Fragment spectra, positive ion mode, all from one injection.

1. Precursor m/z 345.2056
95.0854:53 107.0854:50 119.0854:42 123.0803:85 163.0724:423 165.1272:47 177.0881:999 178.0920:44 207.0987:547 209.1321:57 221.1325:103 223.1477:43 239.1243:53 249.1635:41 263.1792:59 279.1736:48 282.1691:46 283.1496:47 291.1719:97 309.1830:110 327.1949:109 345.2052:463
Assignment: Ion formula C21H29O4+; adduct and structure open. This scan alone may not settle the call. Much of the strong signal is not assigned to this ion. Eluted at 239 s.

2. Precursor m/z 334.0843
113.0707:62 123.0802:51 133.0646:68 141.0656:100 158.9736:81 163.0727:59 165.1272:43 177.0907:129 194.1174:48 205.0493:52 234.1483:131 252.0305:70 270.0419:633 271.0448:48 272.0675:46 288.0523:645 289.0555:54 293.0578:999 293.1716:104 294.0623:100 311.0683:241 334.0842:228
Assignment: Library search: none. No confident formula. By mass alone: 141.0656 C6H9N2O2+, 123.0802 C8H11O+, 113.0707 C5H9N2O+. Eluted at 240 s.

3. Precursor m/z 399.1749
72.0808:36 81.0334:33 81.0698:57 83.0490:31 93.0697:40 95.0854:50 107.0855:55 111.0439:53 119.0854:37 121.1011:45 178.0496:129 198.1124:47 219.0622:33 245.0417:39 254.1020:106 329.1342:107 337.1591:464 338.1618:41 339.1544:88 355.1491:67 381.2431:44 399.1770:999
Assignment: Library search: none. Ranked ion formulas (unconfirmed): C18H27N2O8+ (85% of fragment height). The first would be C18H26N2O8 as [M+H]+. Assuming C18H27N2O8+: fragments: 355.1491 C16H23N2O7+, 339.1544 C16H23N2O6+, 329.1342 C14H21N2O7+, 254.1020 C12H16NO5+, 198.1124 C10H16NO3+, 178.0496 C9H8NO3+, 119.0854 C9H11+, 111.0439 C6H7O2+, 107.0855 C8H11+, 95.0854 C7H11+, 93.0697 C7H9+, 83.0490 C5H7O+, 81.0698 C6H9+, 81.0334 C5H5O+, 72.0808 C4H10N+. Mass differences fit C2H4O2 to 339.1544. Eluted at 240 s.

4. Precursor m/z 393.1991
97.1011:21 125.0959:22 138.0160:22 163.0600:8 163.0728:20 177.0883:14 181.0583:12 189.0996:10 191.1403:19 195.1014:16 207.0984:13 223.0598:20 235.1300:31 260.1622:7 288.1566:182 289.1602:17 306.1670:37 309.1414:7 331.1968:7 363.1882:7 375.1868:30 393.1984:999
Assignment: Tentative composition C18H30N2NaO6+. Eluted at 240 s.
Peak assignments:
- m/z 393.1984 precursor
- m/z 306.1670 C15H25NNaO4+
- m/z 288.1566 C15H23NNaO3+
- m/z 235.1300 C12H20NaO3+
- m/z 223.0598 C11H11O5+
- m/z 207.0984 C10H16NaO3+
- m/z 195.1014 C11H15O3+
- m/z 191.1403 C11H20NaO+
- m/z 189.0996 C9H14N2NaO+
- m/z 181.0583 C6H10N2NaO3+
- m/z 177.0883 C9H14NaO2+
- m/z 163.0728 C8H12NaO2+
- m/z 163.0600 C6H11O5+
- m/z 138.0160 C4H5NNaO3+
- m/z 125.0959 C8H13O+
- m/z 97.1011 C7H13+

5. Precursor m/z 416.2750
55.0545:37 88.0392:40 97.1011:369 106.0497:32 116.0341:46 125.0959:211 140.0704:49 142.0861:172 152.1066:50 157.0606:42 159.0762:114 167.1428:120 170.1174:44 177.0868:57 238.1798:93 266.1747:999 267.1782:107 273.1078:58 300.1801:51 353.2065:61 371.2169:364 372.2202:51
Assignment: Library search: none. Ranked ion formulas (unconfirmed): C20H38N3O6+ (97% of fragment height). Mass differences fit C2H7N to 371.2169. By mass alone: 167.1428 C11H19O+, 159.0762 C6H11N2O3+, 142.0861 C7H12NO2+, 125.0959 C8H13O+, 97.1011 C7H13+. Eluted at 241 s.

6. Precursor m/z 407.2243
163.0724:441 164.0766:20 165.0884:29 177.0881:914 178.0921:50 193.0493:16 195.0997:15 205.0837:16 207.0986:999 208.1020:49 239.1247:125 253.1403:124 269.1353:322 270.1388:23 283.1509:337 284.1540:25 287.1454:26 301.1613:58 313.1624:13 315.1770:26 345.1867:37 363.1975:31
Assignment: Ion C15H31N6O7+, likely [M+H]+ of C15H30N6O7; structure open. Eluted at 241 s.
Chance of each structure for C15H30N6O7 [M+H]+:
- COCOCN(COC)c1nc(N(CO)COC)nc(N(COC)COC)n1 0.49
- something else 0.51
Peak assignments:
- m/z 301.1613 C11H21N6O4+
- m/z 207.0986 C8H11N6O+
- m/z 177.0881 C7H9N6+
- m/z 163.0724 C6H7N6+

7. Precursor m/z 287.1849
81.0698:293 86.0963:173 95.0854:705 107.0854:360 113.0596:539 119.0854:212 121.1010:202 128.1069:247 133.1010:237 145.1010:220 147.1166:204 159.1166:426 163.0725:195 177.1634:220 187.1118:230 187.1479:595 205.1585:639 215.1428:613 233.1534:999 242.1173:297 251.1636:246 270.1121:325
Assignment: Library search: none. No confident formula. Mass differences fit 2 H2O to 251.1636, 3 H2O to 233.1534. By mass alone: 128.1069 C7H14NO+, 113.0596 C6H9O2+, 107.0854 C8H11+, 95.0854 C7H11+, 86.0963 C5H12N+, 81.0698 C6H9+. Commonly read as 86.0963 (leucine or isoleucine immonium), though other structures fit. Eluted at 241 s.

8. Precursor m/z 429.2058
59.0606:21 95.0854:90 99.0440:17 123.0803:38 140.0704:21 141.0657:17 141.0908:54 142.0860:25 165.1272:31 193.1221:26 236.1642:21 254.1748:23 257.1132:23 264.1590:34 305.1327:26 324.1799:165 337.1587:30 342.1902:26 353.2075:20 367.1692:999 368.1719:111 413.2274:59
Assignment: Ion C15H30N6NaO7+, likely [M+Na]+ of C15H30N6O7; structure open. This ion alone may not settle the call. Eluted at 242 s.
Peak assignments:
- m/z 367.1692 C13H24N6NaO5+
- m/z 141.0908 C8H13O2+
- m/z 95.0854 C7H11+

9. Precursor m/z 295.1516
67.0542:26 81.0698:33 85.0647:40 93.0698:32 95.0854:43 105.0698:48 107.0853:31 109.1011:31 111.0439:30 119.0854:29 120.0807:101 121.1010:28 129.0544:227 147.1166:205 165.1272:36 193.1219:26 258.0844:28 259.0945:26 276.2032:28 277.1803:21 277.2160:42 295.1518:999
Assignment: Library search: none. No confident formula. By mass alone: 165.1272 C11H17O+, 129.0544 C6H9O3+, 120.0807 C8H10N+, 119.0854 C9H11+, 111.0439 C6H7O2+, 109.1011 C8H13+, 107.0853 C8H11+, 105.0698 C8H9+, 95.0854 C7H11+, 93.0698 C7H9+, 85.0647 C5H9O+, 81.0698 C6H9+, 67.0542 C5H7+. Commonly read as 120.0807 (phenylalanine immonium), though other structures fit. Eluted at 242 s.

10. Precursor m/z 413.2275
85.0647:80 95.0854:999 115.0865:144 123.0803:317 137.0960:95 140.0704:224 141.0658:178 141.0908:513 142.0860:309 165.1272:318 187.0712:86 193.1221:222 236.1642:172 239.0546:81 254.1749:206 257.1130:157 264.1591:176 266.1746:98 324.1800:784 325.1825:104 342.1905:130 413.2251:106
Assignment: Tentative composition C20H33N2O7+. This ion alone may not settle the call. Eluted at 242 s.
Peak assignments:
- m/z 413.2251 precursor
- m/z 342.1905 C17H28NO6+
- m/z 324.1800 C17H26NO5+
- m/z 266.1746 C15H24NO3+
- m/z 264.1591 C15H22NO3+
- m/z 257.1130 C11H17N2O5+
- m/z 254.1749 C14H24NO3+
- m/z 239.0546 C11H11O6+
- m/z 236.1642 C14H22NO2+
- m/z 193.1221 C12H17O2+
- m/z 187.0712 C7H11N2O4+
- m/z 165.1272 C11H17O+
- m/z 142.0860 C7H12NO2+
- m/z 141.0908 C8H13O2+
- m/z 141.0658 C6H9N2O2+
- m/z 140.0704 C7H10NO2+
- m/z 137.0960 C9H13O+
- m/z 123.0803 C8H11O+
- m/z 115.0865 C5H11N2O+
- m/z 95.0854 C7H11+
- m/z 85.0647 C5H9O+

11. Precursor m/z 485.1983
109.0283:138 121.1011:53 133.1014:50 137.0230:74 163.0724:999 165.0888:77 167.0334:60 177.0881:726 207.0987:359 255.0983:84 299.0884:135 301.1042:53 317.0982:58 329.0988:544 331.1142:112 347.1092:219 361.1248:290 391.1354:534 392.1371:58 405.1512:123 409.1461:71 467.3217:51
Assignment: Tentative composition C21H34NaO11+. This ion alone may not settle the call. Eluted at 243 s.
Peak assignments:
- m/z 409.1461 C18H26NaO9+
- m/z 207.0987 C10H16NaO3+
- m/z 177.0881 C9H14NaO2+
- m/z 167.0334 C8H7O4+
- m/z 165.0888 C8H14NaO2+
- m/z 163.0724 C8H12NaO2+
- m/z 137.0230 C7H5O3+
- m/z 133.1014 C10H13+
- m/z 109.0283 C6H5O2+

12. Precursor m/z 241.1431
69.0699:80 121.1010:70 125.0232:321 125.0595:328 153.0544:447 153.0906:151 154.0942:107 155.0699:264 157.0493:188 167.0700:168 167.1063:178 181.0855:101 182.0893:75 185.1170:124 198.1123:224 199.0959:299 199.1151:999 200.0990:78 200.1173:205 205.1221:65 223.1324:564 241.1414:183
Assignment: Ion C13H21O4+, likely [M+H]+ of C13H20O4; structure open. Eluted at 244 s.
Peak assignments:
- m/z 241.1414 precursor
- m/z 223.1324 C13H19O3+
- m/z 205.1221 C13H17O2+
- m/z 199.0959 C10H15O4+
- m/z 185.1170 C10H17O3+
- m/z 181.0855 C10H13O3+
- m/z 167.1063 C10H15O2+
- m/z 167.0700 C9H11O3+
- m/z 157.0493 C7H9O4+
- m/z 155.0699 C8H11O3+
- m/z 153.0906 C9H13O2+
- m/z 153.0544 C8H9O3+
- m/z 125.0595 C7H9O2+
- m/z 125.0232 C6H5O3+
- m/z 69.0699 C5H9+

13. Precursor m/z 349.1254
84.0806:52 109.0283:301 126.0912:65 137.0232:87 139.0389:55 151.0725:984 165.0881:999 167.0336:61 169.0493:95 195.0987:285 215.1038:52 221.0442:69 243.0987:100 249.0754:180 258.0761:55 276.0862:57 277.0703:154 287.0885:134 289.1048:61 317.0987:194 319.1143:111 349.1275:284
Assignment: Tentative composition C16H22NaO7+. This ion alone may not settle the call. Eluted at 244 s.
Peak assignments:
- m/z 349.1275 precursor
- m/z 319.1143 C15H20NaO6+
- m/z 317.0987 C15H18NaO6+
- m/z 289.1048 C14H18NaO5+
- m/z 287.0885 C14H16NaO5+
- m/z 249.0754 C13H13O5+
- m/z 243.0987 C13H16NaO3+
- m/z 221.0442 C11H9O5+
- m/z 215.1038 C12H16NaO2+
- m/z 195.0987 C9H16NaO3+
- m/z 169.0493 C8H9O4+
- m/z 167.0336 C8H7O4+
- m/z 165.0881 C8H14NaO2+
- m/z 151.0725 C7H12NaO2+
- m/z 139.0389 C7H7O3+
- m/z 137.0232 C7H5O3+
- m/z 109.0283 C6H5O2+

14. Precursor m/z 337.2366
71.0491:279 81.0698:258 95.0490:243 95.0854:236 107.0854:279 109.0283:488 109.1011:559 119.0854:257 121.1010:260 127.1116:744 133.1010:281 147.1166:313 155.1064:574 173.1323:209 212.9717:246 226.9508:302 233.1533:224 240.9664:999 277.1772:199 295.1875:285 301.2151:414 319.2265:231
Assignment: Ion formula C20H33O4+; adduct and structure open. Eluted at 244 s.
Peak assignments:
- m/z 319.2265 C20H31O3+
- m/z 301.2151 C20H29O2+
- m/z 233.1533 C15H21O2+
- m/z 173.1323 C13H17+
- m/z 155.1064 C9H15O2+
- m/z 147.1166 C11H15+
- m/z 133.1010 C10H13+
- m/z 127.1116 C8H15O+
- m/z 119.0854 C9H11+
- m/z 109.1011 C8H13+
- m/z 109.0283 C6H5O2+
- m/z 107.0854 C8H11+
- m/z 95.0854 C7H11+
- m/z 95.0490 C6H7O+
- m/z 81.0698 C6H9+
- m/z 71.0491 C4H7O+

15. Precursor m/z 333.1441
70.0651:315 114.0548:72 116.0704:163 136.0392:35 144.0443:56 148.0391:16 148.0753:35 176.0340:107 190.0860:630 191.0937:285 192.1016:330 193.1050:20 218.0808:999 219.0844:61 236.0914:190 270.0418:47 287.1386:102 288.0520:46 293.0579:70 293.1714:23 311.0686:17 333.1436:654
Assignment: Reads as calcium adduct ion (CaC11H25N4O5+). Eluted at 245 s.

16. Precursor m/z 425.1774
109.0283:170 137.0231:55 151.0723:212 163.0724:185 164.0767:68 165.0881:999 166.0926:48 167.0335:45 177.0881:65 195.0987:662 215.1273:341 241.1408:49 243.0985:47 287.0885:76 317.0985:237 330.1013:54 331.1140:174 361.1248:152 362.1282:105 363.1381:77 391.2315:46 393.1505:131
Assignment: Tentative composition C19H30NaO9+. This ion alone may not settle the call. Eluted at 245 s.
Peak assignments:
- m/z 393.1505 C18H26NaO8+
- m/z 243.0985 C13H16NaO3+
- m/z 241.1408 C11H22NaO4+
- m/z 215.1273 C11H19O4+
- m/z 195.0987 C9H16NaO3+
- m/z 177.0881 C9H14NaO2+
- m/z 167.0335 C8H7O4+
- m/z 165.0881 C8H14NaO2+
- m/z 163.0724 C8H12NaO2+
- m/z 151.0723 C7H12NaO2+
- m/z 137.0231 C7H5O3+
- m/z 109.0283 C6H5O2+

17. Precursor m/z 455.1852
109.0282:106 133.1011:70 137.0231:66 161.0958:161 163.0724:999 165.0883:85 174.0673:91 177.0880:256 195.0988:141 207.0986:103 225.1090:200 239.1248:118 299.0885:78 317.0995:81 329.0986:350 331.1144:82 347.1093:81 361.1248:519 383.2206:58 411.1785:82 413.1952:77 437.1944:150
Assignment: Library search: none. No confident formula. By mass alone: 133.1011 C10H13+, 109.0282 C6H5O2+. Eluted at 245 s.

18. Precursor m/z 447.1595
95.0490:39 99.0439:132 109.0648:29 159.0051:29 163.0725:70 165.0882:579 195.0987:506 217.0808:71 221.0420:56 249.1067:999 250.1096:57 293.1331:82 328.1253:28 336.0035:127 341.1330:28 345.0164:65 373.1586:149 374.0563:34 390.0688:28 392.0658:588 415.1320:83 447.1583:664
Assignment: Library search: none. No confident formula. Mass differences fit C2H2O3 to 373.1586. By mass alone: 99.0439 C5H7O2+. Eluted at 246 s.

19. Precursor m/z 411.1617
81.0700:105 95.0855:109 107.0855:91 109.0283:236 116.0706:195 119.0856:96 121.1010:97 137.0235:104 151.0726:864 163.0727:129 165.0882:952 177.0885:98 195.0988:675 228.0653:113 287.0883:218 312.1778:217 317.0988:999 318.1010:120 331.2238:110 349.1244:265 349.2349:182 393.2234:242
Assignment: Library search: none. No confident formula. By mass alone: 119.0856 C9H11+, 116.0706 C5H10NO2+, 109.0283 C6H5O2+, 107.0855 C8H11+, 95.0855 C7H11+, 81.0700 C6H9+. Eluted at 247 s.

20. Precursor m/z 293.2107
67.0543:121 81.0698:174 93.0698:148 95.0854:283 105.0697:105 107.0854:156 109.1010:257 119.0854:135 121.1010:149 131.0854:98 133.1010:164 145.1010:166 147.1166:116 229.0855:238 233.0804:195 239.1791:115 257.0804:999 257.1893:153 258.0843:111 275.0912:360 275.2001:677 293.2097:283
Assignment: Ion formula C18H29O3+; adduct and structure open. Eluted at 247 s.
Peak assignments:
- m/z 293.2097 precursor
- m/z 275.2001 C18H27O2+
- m/z 257.1893 C18H25O+
- m/z 239.1791 C18H23+
- m/z 147.1166 C11H15+
- m/z 145.1010 C11H13+
- m/z 133.1010 C10H13+
- m/z 131.0854 C10H11+
- m/z 119.0854 C9H11+
- m/z 109.1010 C8H13+
- m/z 107.0854 C8H11+
- m/z 105.0697 C8H9+
- m/z 95.0854 C7H11+
- m/z 93.0698 C7H9+
- m/z 81.0698 C6H9+
- m/z 67.0543 C5H7+

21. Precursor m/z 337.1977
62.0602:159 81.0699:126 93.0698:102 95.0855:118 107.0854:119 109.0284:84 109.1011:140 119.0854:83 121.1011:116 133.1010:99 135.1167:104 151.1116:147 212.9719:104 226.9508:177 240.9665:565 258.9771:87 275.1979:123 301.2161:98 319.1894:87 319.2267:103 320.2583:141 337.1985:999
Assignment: Tentative composition C15H25N6O3+. This scan alone may not settle the call. Eluted at 248 s.
Peak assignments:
- m/z 337.1985 precursor
- m/z 275.1979 C14H23N6+
- m/z 151.1116 C10H15O+
- m/z 135.1167 C10H15+
- m/z 133.1010 C10H13+
- m/z 119.0854 C9H11+
- m/z 109.1011 C8H13+
- m/z 109.0284 C6H5O2+
- m/z 107.0854 C8H11+
- m/z 95.0855 C7H11+
- m/z 93.0698 C7H9+
- m/z 81.0699 C6H9+
- m/z 62.0602 C2H8NO+

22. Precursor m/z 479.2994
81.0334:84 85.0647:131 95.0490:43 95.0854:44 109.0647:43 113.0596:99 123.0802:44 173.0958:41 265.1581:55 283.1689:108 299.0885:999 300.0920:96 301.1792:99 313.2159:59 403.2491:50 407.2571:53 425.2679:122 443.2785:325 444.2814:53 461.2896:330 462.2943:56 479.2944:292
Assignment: Ion C27H43O7+, likely [M+H]+ of C27H42O7; structure open. Eluted at 250 s.

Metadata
Source: Alternaria
Instrument: Q Exactive
Method: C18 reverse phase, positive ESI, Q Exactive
Time: 3 weeks
Extract: ethyl acetate
Material: fungal culture extract
Data set: Chemical and Genetic Fungal Diversity
MassIVE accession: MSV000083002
